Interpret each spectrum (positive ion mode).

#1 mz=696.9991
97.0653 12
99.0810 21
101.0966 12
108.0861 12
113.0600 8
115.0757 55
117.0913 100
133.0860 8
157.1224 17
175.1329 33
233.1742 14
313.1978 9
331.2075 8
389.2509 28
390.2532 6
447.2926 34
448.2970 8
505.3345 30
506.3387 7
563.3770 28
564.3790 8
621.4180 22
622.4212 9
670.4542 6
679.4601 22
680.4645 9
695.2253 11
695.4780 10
Small ions: 117.0913 C6H13O2+, 115.0757 C6H11O2+, 113.0600 C6H9O2+, 101.0966 C6H13O+, 99.0810 C6H11O+, 97.0653 C6H9O+. No formula scored well. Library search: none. Retention time: 4321 s.

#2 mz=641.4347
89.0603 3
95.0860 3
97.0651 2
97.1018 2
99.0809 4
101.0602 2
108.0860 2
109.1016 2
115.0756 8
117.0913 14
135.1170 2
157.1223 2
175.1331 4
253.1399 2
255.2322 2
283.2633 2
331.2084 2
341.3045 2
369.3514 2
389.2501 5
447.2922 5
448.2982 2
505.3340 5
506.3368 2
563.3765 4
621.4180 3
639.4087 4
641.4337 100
Small ions: 135.1170 C10H15+, 117.0913 C6H13O2+, 109.1016 C8H13+, 101.0602 C5H9O2+, 99.0809 C6H11O+, 97.1018 C7H13+, 97.0651 C6H9O+, 95.0860 C7H11+, 89.0603 C4H9O2+. Often a marker: 89.0603 (polyethylene glycol unit); isomers are possible. No formula scored well. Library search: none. Retention time: 4321 s.

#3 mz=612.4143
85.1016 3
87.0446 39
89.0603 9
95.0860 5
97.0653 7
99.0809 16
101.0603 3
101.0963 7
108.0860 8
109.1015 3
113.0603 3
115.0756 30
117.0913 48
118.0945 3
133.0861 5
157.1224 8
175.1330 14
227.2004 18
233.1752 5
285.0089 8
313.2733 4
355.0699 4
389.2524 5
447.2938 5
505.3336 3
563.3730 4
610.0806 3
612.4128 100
Small ions: 117.0913 C6H13O2+, 115.0756 C6H11O2+, 113.0603 C6H9O2+, 109.1015 C8H13+, 101.0963 C6H13O+, 101.0603 C5H9O2+, 99.0809 C6H11O+, 97.0653 C6H9O+, 95.0860 C7H11+, 89.0603 C4H9O2+, 87.0446 C4H7O2+, 85.1016 C6H13+. Often a marker: 89.0603 (polyethylene glycol unit); isomers are possible. No formula scored well. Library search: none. Retention time: 4322 s.

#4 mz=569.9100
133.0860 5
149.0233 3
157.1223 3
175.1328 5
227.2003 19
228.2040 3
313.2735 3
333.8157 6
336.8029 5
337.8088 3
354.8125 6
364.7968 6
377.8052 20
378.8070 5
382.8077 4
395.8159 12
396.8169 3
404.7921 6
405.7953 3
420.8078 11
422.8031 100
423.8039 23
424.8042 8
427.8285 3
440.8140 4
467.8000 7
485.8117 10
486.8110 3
Likely inorganic or metal-containing ion. Retention time: 4325 s.

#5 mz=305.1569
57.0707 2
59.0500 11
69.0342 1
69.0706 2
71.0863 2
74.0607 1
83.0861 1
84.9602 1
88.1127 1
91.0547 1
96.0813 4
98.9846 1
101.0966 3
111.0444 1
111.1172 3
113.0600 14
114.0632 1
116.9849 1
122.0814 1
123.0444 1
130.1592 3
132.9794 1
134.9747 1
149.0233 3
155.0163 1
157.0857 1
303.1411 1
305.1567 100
Small ions: 130.1592 C8H20N+, 113.0600 C6H9O2+, 111.1172 C8H15+, 111.0444 C6H7O2+, 101.0966 C6H13O+, 96.0813 C6H10N+, 91.0547 C7H7+, 88.1127 C5H14N+, 74.0607 C3H8NO+, 71.0863 C5H11+, 69.0706 C5H9+, 59.0500 C3H7O+, 57.0707 C4H9+. No formula scored well. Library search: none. Retention time: 4325 s.

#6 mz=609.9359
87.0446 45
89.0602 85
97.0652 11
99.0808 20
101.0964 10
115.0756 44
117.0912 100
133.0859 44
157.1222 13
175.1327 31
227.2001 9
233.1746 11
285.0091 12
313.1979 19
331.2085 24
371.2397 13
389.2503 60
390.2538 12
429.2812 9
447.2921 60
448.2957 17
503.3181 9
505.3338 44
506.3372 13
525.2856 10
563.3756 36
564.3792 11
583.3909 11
Small ions: 101.0964 C6H13O+, 99.0808 C6H11O+, 97.0652 C6H9O+, 89.0602 C4H9O2+, 87.0446 C4H7O2+. Often a marker: 89.0602 (polyethylene glycol unit); isomers are possible. No formula scored well. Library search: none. Retention time: 4326 s.

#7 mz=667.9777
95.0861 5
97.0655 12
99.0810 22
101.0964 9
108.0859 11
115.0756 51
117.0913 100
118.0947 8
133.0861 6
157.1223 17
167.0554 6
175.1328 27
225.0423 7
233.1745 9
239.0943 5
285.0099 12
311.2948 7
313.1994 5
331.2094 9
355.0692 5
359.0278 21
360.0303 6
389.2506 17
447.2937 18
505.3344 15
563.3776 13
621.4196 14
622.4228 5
Small ions: 117.0913 C6H13O2+, 115.0756 C6H11O2+, 101.0964 C6H13O+, 99.0810 C6H11O+, 97.0655 C6H9O+, 95.0861 C7H11+. No formula scored well. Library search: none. Retention time: 4331 s.

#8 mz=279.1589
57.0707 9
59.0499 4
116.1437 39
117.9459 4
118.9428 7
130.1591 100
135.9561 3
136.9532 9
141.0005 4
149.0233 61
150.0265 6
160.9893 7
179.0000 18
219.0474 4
Small ions: 130.1591 C8H20N+, 116.1437 C7H18N+, 57.0707 C4H9+. No formula scored well. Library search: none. Retention time: 4331 s.

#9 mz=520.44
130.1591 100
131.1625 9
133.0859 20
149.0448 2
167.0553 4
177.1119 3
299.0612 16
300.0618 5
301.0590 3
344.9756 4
Likely siloxane background ion. This scan alone may not settle the call. Retention time: 4332 s.

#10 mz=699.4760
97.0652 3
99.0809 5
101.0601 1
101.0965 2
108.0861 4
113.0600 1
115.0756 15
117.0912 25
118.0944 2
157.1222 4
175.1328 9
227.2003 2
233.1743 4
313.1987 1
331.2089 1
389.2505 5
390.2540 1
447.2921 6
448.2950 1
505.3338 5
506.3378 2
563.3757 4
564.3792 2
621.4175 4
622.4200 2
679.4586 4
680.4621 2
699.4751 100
Small ions: 115.0756 C6H11O2+, 113.0600 C6H9O2+, 101.0965 C6H13O+, 101.0601 C5H9O2+, 99.0809 C6H11O+, 97.0652 C6H9O+. No formula scored well. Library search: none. Retention time: 4335 s.

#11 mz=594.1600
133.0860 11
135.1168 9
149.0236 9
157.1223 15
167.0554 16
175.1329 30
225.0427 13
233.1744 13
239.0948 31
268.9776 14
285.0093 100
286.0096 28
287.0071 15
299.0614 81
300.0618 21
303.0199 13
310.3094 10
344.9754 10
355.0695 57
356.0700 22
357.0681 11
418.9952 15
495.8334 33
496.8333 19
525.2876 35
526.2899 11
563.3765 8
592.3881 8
Small ions: 135.1168 C10H15+. No formula scored well. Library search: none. Retention time: 4338 s.

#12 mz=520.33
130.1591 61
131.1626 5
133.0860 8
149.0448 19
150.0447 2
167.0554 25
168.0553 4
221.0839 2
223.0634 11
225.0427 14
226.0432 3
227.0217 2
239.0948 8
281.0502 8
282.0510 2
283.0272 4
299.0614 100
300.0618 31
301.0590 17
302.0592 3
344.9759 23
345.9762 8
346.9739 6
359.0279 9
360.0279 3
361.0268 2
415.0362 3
Likely siloxane background ion. Retention time: 4340 s.

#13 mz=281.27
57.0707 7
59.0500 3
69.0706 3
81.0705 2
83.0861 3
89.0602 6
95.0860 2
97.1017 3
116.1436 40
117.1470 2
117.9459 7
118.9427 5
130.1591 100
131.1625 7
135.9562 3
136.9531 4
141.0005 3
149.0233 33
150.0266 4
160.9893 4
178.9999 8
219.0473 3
Small ions: 130.1591 C8H20N+, 116.1436 C7H18N+, 57.0707 C4H9+. No formula scored well. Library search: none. Retention time: 4342 s.

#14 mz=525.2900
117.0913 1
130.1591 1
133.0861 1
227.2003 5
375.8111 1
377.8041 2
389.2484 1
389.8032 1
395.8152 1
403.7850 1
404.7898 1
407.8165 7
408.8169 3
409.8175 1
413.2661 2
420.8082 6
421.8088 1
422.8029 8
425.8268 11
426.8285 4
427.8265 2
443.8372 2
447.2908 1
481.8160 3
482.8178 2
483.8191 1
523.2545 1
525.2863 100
Small ions: 130.1591 C8H20N+, 117.0913 C6H13O2+. No formula scored well. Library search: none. Retention time: 4347 s.

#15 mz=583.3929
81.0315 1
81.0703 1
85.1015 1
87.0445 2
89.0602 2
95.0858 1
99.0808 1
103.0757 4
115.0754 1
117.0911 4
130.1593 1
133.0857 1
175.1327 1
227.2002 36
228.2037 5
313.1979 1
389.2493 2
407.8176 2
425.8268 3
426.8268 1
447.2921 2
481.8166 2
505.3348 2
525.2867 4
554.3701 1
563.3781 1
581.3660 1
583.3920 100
Small ions: 103.0757 C5H11O2+, 89.0602 C4H9O2+. No formula scored well. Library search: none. Retention time: 4348 s.

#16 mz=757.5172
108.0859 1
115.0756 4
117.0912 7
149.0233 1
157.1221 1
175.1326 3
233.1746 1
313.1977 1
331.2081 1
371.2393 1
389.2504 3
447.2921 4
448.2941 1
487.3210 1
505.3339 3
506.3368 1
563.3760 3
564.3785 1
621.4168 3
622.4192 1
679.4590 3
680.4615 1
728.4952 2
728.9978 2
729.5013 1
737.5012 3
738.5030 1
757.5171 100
Small ions: 115.0756 C6H11O2+. No formula scored well. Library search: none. Retention time: 4350 s.

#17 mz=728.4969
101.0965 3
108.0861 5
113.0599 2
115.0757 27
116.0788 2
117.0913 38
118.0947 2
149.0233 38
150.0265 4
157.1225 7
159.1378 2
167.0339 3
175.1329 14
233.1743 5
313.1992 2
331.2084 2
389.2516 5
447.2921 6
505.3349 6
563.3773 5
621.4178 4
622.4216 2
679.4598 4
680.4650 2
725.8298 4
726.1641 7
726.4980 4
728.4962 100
Small ions: 117.0913 C6H13O2+, 115.0757 C6H11O2+, 101.0965 C6H13O+. No formula scored well. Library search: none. Retention time: 4351 s.

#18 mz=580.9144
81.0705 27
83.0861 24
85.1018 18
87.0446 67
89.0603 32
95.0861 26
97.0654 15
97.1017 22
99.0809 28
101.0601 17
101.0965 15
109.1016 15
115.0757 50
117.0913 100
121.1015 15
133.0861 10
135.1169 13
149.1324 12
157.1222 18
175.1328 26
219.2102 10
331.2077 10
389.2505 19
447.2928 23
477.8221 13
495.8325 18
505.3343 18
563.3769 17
Small ions: 135.1169 C10H15+, 121.1015 C9H13+, 117.0913 C6H13O2+, 115.0757 C6H11O2+, 109.1016 C8H13+, 101.0965 C6H13O+, 101.0601 C5H9O2+, 99.0809 C6H11O+, 97.1017 C7H13+, 97.0654 C6H9O+, 95.0861 C7H11+, 89.0603 C4H9O2+, 87.0446 C4H7O2+, 85.1018 C6H13+, 83.0861 C6H11+, 81.0705 C6H9+. Often a marker: 89.0603 (polyethylene glycol unit); isomers are possible. No formula scored well. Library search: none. Retention time: 4352 s.

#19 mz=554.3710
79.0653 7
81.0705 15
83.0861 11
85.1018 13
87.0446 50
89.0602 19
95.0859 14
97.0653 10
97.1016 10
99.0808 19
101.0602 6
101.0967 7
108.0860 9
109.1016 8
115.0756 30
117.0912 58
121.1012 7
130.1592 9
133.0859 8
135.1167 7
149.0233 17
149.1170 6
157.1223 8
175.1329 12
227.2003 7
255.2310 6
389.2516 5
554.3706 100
Small ions: 135.1167 C10H15+, 130.1592 C8H20N+, 121.1012 C9H13+, 115.0756 C6H11O2+, 109.1016 C8H13+, 101.0967 C6H13O+, 101.0602 C5H9O2+, 99.0808 C6H11O+, 97.1016 C7H13+, 97.0653 C6H9O+, 95.0859 C7H11+, 89.0602 C4H9O2+, 87.0446 C4H7O2+, 85.1018 C6H13+, 83.0861 C6H11+, 81.0705 C6H9+. Often a marker: 89.0602 (polyethylene glycol unit); isomers are possible. No formula scored well. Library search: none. Retention time: 4353 s.

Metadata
Organism: Theonella swinhoei
Mass spectrometer: Q Exactive
Preparation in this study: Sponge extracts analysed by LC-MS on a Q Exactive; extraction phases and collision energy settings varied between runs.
Dataset: Theonella swinhoei (white chemotype)
